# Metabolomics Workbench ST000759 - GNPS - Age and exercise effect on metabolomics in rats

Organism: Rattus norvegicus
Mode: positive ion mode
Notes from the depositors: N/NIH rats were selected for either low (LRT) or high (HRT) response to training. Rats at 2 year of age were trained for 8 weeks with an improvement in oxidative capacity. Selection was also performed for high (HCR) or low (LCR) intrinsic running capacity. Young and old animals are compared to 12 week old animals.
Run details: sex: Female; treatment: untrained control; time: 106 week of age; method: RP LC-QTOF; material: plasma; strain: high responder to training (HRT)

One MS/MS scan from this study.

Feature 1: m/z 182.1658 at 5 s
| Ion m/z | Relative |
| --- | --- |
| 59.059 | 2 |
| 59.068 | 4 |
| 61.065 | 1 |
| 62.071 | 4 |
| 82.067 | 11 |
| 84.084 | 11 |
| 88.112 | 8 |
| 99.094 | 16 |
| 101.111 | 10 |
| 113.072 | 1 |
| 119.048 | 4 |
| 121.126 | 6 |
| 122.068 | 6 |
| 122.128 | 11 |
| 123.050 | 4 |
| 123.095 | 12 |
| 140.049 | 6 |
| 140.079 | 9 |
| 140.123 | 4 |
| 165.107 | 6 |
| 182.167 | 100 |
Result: Fragments with one fitting formula: 88.112 C5H14N+. No formula scored well. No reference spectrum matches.
